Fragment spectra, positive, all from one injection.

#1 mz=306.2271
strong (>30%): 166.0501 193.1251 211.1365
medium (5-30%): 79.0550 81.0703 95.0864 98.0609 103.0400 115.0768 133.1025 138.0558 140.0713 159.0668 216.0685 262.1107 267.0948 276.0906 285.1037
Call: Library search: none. Formula: undetermined. Fragments with one fitting formula: 103.0400 C4H7O3+, 98.0609 C5H8NO+, 95.0864 C7H11+, 81.0703 C6H9+, 79.0550 C6H7+. tR 185 s.

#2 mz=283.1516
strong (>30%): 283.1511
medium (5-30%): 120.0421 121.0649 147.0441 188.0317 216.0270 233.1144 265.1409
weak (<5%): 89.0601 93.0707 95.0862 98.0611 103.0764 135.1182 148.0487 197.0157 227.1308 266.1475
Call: Tentative composition C13H24NaO5+. tR 182 s.

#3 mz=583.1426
strong (>30%): 317.0420 [C17H10NaO5+] 437.0846 [C21H18NaO9+ loss of C6H10O4] 583.1426 [C27H28NaO13+ precursor]
medium (5-30%): 305.0467 [C9H14NaO10+] 333.0428 [C10H14NaO11+] 335.0525 [C17H12NaO6+] 419.0765 420.0816 438.0964 [C23H18O9+•] 481.1172
weak (<5%): 85.0289 [C4H5O2+] 184.0749 273.9570 304.1734 306.0526 318.0492 323.7538 334.0455
Call: [M+Na]+ of C27H28O13; probably Apimaysin, CC1OC(c2c(O)cc3oc(-c4ccc(O)cc4)cc(=O)c3c2O)C(OC2OC(C)C(O)C(O)C2O)C(O)C1=O or a near isomer. (p = 0.81). tR 186 s.
Chance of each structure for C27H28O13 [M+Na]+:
35% Apimaysin, CC1OC(c2c(O)cc3oc(-c4ccc(O)cc4)cc(=O)c3c2O)C(OC2OC(C)C(O)C(O)C2O)C(O)C1=O
4% CC1OC(c2c(O)cc(O)c3c(=O)cc(-c4ccc(O)cc4)oc23)C(OC2OC(C)C(O)C(O)C2O)C(O)C1=O (in silico)
61% not listed

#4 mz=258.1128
strong (>30%): 105.0699 [C8H9+ loss of C7H7NO3] 258.1123 [C15H16NO3+ precursor]
medium (5-30%): 106.0734 140.0683 230.1181 [C14H16NO2+ loss of CO]
weak (<5%): 79.0549 81.0704 97.0657 [C6H9O+ loss of C9H7NO2] 103.0554 121.1023 152.0366 163.0413 167.0589 193.1241 211.1348 215.0722 217.9606 227.1295
Call: Tentative composition C15H16NO3+. This spectrum alone may not be enough to confirm it. (p = 0.74). tR 187 s.

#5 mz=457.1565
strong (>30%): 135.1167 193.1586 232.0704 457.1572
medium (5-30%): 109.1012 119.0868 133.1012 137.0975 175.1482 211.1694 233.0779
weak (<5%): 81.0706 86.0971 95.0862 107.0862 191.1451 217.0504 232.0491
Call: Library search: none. Formula: undetermined. Fragments with one fitting formula: 135.1167 C10H15+, 133.1012 C10H13+, 109.1012 C8H13+, 107.0862 C8H11+, 95.0862 C7H11+, 86.0971 C5H12N+, 81.0706 C6H9+. tR 178 s.

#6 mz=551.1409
strong (>30%): 85.0286 127.0391 153.0183 177.0547 303.0852
medium (5-30%): 81.0344 87.0086 97.0284 105.0196 109.0286 145.0511 159.0310 171.0311 195.0291 219.0321 261.0432 303.0540 304.0887
Call: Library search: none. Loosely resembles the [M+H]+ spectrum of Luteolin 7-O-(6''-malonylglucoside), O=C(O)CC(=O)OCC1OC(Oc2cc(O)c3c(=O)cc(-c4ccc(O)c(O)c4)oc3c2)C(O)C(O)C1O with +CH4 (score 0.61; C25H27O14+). Formula: undetermined. Fragments with one fitting formula: 109.0286 C6H5O2+, 87.0086 C3H3O3+, 85.0286 C4H5O2+, 81.0344 C5H5O+. tR 184 s.

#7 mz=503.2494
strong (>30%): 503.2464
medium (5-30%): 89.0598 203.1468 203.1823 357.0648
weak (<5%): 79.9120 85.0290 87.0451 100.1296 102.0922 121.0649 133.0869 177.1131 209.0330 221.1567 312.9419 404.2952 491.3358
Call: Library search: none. Formula: undetermined. Fragments with one fitting formula: 133.0869 C6H13O3+, 102.0922 C5H12NO+, 89.0598 C4H9O2+, 87.0451 C4H7O2+, 85.0290 C4H5O2+. Often a marker: 133.0869 (polyethylene glycol unit), 89.0598 (polyethylene glycol unit); isomers are possible. tR 185 s.

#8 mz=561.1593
strong (>30%): 283.0603 [C16H11O5+] 295.0595 [C17H11O5+] 307.0593 [C18H11O5+] 325.0707 [C18H13O6+] 337.0708 [C19H13O6+] 349.0707 [C20H13O6+] 375.0871 379.0807 [C21H15O7+ loss of C6H14O6] 387.0851 393.0972 [C22H17O7+ loss of C5H12O6] 397.0922 [C21H17O8+ loss of C6H12O5] 405.0970 421.0917 439.1029 [C23H19O9+ loss of C4H10O4] 481.1123 [C25H21O10+ loss of C2H8O3] 489.1173 [C27H21O9+ loss of H8O4] 507.1293 [C27H23O10+ loss of 3 H2O] 525.1391 [C27H25O11+ loss of 2 H2O]
Call: Composition C27H29O13+; not identified further. (p = 1.00). tR 190 s.

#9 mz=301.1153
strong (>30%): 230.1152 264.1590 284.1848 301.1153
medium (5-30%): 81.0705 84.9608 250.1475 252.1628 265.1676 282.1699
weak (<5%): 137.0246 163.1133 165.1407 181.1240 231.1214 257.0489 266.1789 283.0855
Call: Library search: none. Formula: undetermined. Fragments with one fitting formula: 81.0705 C6H9+. tR 191 s.

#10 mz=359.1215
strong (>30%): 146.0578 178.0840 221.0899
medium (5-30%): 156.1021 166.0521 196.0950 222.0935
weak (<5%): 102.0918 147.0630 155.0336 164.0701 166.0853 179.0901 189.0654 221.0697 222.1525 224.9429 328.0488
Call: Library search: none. Formula: undetermined. tR 183 s.

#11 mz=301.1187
strong (>30%): 241.0974 [C14H13N2O2+ loss of C2H4O2] 255.1127 [C15H15N2O2+ loss of CH2O2] 283.1122
medium (5-30%): 81.0703 [C6H9+] 137.0249 165.1404 227.1216 239.0980 240.0920 242.1024 256.0987 256.1201 [C15H16N2O2+•] 283.0834 [C16H13NO4+•] 284.1151 301.1227
weak (<5%): 84.9605 151.1133 257.0466
Call: Likely formula C16H16N2O4 ([M+H]+, ion C16H17N2O4+). This scan alone may not settle the call. (p = 0.80). tR 185 s.

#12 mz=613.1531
strong (>30%): 347.0526 [C18H12NaO6+] 449.0842 [C22H18NaO9+ loss of C6H12O5] 467.0950 [C22H20NaO10+ loss of C6H10O4] 613.1528 [C28H30NaO14+ precursor]
medium (5-30%): 85.0285 [C4H5O2+] 287.0544 335.0522 [C17H12NaO6+] 336.0584 348.0569 363.0476 [C18H12NaO7+] 364.0544 [C18H13NaO7+•] 365.0632 [C18H14NaO7+] 366.0670 393.0577 [C19H14NaO8+] 395.0748 450.0880 468.0980 511.1210
Call: Likely formula C28H30O14 ([M+Na]+, ion C28H30NaO14+). (p = 0.84). tR 188 s.

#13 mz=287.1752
strong (>30%): 269.1648 [C17H21N2O+ loss of H2O] 287.1750 [C17H23N2O2+ precursor]
medium (5-30%): 90.9768 246.1101 270.1679
weak (<5%): 81.0708 153.0195 157.0785 158.0843 [C10H10N2+•] 159.0573 163.0406 165.1155 220.9367 241.1731 246.0870 247.1125 269.1379 271.1741
Call: Tentative composition C17H23N2O2+. (p = 0.51). tR 179 s.

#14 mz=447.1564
strong (>30%): 447.1559 [C20H28N2NaO6S+ precursor]
medium (5-30%): 287.0543 301.1194 317.0930 [C14H18N2NaO3S+ loss of C6H10O3]
weak (<5%): 85.0292 [C4H5O2+] 120.0815 [C8H10N+] 140.0693 161.0163 229.0886 [C11H17O3S+] 303.0526 [C13H14NNaO4S+•] 313.0763 314.0781 318.1020 [C13H20NO6S+ loss of C7H8NNa] 339.0522 345.0925 [C17H17N2O4S+ loss of C3H11NaO2] 373.0910 374.0948 429.1521
Call: Likely formula C20H28N2O6S ([M+Na]+, ion C20H28N2NaO6S+). This scan alone may not settle the call. (p = 0.71). tR 182 s.

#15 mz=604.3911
strong (>30%): 117.0911 [C6H13O2+] 175.1329 [C9H19O3+]
medium (5-30%): 85.0287 [C4H5O2+] 233.1786 [C15H23NO+•] 271.0628 299.0588 422.0956 425.3117 [C21H45O8+ loss of C6H13NO5] 426.3208 [C24H44NO5+ loss of C3H14O8] 440.1048 447.3534 458.1164
weak (<5%): 86.0970 115.0764 [C6H11O2+] 118.0953 251.1879 327.0540 404.0813
Call: Likely formula C27H54O13 ([M+NH4]+, ion C27H58NO13+). (p = 0.78). tR 185 s.
Chance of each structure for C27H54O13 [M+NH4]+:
14% CC(O)COC(C)COC(C)COC(C)COC(C)COC(C)COC(C)COC1OC(CO)C(O)C(O)C1O (in silico)
4% CC(CO)OCC(C)OCC(C)OCC(C)OCC(C)OCC(C)OCC(C)OC1OC(CO)C(O)C(O)C1O (in silico)
82% not listed

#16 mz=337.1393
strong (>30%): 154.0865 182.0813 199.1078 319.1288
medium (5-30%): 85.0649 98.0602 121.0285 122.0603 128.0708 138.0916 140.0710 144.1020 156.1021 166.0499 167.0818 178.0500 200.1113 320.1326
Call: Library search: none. Candidate ion formulas, none certain: C16H21N2O6+ 0.87. The first would be C16H20N2O6 as [M+H]+. If C16H21N2O6+: main product ions: 319.1288 C16H19N2O5+, 199.1078 C9H15N2O3+, 182.0813 C9H12NO3+, 178.0500 C9H8NO3+, 167.0818 C8H11N2O2+, 166.0499 C8H8NO3+, 156.1021 C8H14NO2+, 154.0865 C8H12NO2+, 144.1020 C7H14NO2+, 140.0710 C7H10NO2+, 138.0916 C8H12NO+, 128.0708 C6H10NO2+, 122.0603 C7H8NO+, 121.0285 C7H5O2+, 98.0602 C5H8NO+, 85.0649 C5H9O+. Losses from the precursor: H2O to 319.1288. tR 183 s.

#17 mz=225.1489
strong (>30%): 81.0337 [C5H5O+ loss of C8H16O2] 84.9598 95.0491 [C6H7O+ loss of C7H14O2] 143.9969 162.0074 193.1223 [C12H17O2+ loss of CH4O]
medium (5-30%): 79.0544 [C6H7+ loss of C7H14O3] 81.0700 [C6H9+ loss of C7H12O3] 83.0857 [C6H11+ loss of C7H10O3] 90.9768 91.0542 [C7H7+ loss of C6H14O3] 119.0860 [C9H11+ loss of C4H10O3] 147.1171 [C11H15+ loss of C2H6O3] 157.1014 [C12H13+ loss of CH8O3] 163.1140 165.0421 175.1121 [C12H15O+ loss of CH6O2] 208.0611
Call: Likely formula C13H20O3 ([M+H]+, ion C13H21O3+). (p = 0.81). tR 186 s.
Chance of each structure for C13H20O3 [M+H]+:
38% methyl 8-(furan-2-yl)octanoate, COC(=O)CCCCCCCc1ccco1
62% not listed

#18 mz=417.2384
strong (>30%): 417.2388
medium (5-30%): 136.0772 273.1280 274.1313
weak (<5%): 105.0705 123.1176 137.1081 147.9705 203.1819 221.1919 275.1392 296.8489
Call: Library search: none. Formula: undetermined. Fragments with one fitting formula: 137.1081 C8H13N2+, 123.1176 C9H15+, 105.0705 C8H9+. tR 180 s.

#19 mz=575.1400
strong (>30%): 299.0543 [C16H11O6+] 411.0712 [C21H15O9+ loss of C6H12O5] 429.0817 [C21H17O10+ loss of C6H10O4]
medium (5-30%): 85.0286 [C4H5O2+] 287.0544 [C15H11O6+] 300.0578 313.0382 [C9H13O12+] 315.0493 [C16H11O7+] 325.0395 [C10H13O12+] 327.0500 [C17H11O7+] 329.0653 [C17H13O7+] 339.0554 [C11H15O12+] 365.0658 [C20H13O7+] 395.0758 [C21H15O8+ loss of C6H12O6] 412.0745 413.0858 [C21H17O9+ loss of C6H10O5] 430.0852 431.0955 [C21H19O10+ loss of C6H8O4]
Call: Likely formula C27H26O14 ([M+H]+, ion C27H27O14+). (p = 0.85). tR 182 s.

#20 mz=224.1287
strong (>30%): 224.1283 [C12H18NO3+ precursor]
medium (5-30%): 126.0550 [C6H8NO2+ loss of C6H10O] 154.0500 [C7H8NO3+ loss of C5H10] 162.0075 196.1332 [C11H18NO2+ loss of CO]
weak (<5%): 84.9598 113.9637 131.9742 139.0405 141.9586 143.9971 155.9746 159.9692 163.1119 [C11H15O+ loss of CH3NO2] 165.0569 177.9590 197.1365 200.9726
Call: Tentative composition C12H18NO3+. (p = 0.59). tR 178 s.

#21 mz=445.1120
strong (>30%): 313.0701 [C17H13O6+ loss of C5H8O4] 381.0974 [C21H17O7+ loss of CH2O2 + H2O] 409.0921 [C22H17O8+ loss of 2 H2O] 427.1024 [C22H19O9+ loss of H2O]
medium (5-30%): 301.0701 [C16H13O6+ loss of C6H8O4] 314.0736 325.0374 325.0757 327.0863 [C18H15O6+ loss of C4H6O4] 337.0701 [C19H13O6+ loss of C3H8O4] 339.0864 [C19H15O6+ loss of C3H6O4] 343.0815 [C18H15O7+ loss of C4H6O3] 353.1085 367.0811 [C20H15O7+ loss of C2H6O3] 382.1012 383.0830 410.0956 428.1071
Call: Likely formula C22H20O10 ([M+H]+, ion C22H21O10+). (p = 0.75). tR 189 s.

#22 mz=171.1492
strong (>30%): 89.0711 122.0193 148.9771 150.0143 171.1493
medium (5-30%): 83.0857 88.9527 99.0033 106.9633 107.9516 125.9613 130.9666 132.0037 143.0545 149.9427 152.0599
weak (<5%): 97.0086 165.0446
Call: Tentative composition C9H19N2O+. This spectrum alone may not be enough to confirm it. Much of the strong signal is not assigned to this ion. tR 184 s.

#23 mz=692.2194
strong (>30%): 174.0761 [C7H12NO4+] 313.0700 [C17H13O6+] 341.0653 [C18H13O7+] 343.0811 [C18H15O7+] 353.0654 [C19H13O7+] 355.0810 [C19H15O7+] 373.0916 [C19H17O8+] 510.1387 [C26H24NO10+ loss of C6H14O6] 546.1599 [C26H28NO12+ loss of C6H10O4]
medium (5-30%): 85.0294 [C4H5O2+] 314.0780 [C17H14O6+•] 327.0921 [C11H19O11+] 331.0850 [C10H19O12+] 332.0898 385.0321 403.0323 528.1617 [C27H28O11+•] 547.1625
Call: Likely formula C32H37NO16 ([M+H]+, ion C32H38NO16+). (p = 0.78). tR 188 s.

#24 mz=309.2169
strong (>30%): 309.2168 [C17H29N2O3+ precursor]
medium (5-30%): 260.1683 277.1907 [C16H25N2O2+ loss of CH4O]
weak (<5%): 84.9603 147.0455 148.0770 152.0964 208.1359 232.1694 [C15H22NO+ loss of C2H7NO2] 240.1617 242.1569 259.1845 261.1712 277.1623 278.1982 [C16H26N2O2+•] 281.2256
Call: Tentative composition C17H29N2O3+. This scan alone may not settle the call. (p = 0.71). tR 186 s.

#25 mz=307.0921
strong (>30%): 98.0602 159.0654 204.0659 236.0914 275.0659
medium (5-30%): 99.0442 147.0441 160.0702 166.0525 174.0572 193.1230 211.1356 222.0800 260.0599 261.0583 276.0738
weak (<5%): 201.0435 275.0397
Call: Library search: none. Candidate ion formulas, none certain: C14H15N2O6+ 0.63. The first would be C14H14N2O6 as [M+H]+. If C14H15N2O6+: main product ions: 275.0659 C13H11N2O5+, 236.0914 C12H14NO4+, 204.0659 C11H10NO3+, 159.0654 C7H11O4+, 147.0441 C9H7O2+, 99.0442 C5H7O2+, 98.0602 C5H8NO+. Losses from the precursor: CH4O to 275.0659. tR 182 s.

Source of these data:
Source: Zea mays with Bacillus subtilis
Instrument: Q-Exactive
Study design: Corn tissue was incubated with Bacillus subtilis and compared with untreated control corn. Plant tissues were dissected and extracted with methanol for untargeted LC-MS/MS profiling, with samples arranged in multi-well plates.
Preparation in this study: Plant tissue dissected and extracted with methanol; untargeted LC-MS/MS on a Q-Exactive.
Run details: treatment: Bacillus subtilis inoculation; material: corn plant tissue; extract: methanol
Project: Corn-Bacillus Interaction V
MassIVE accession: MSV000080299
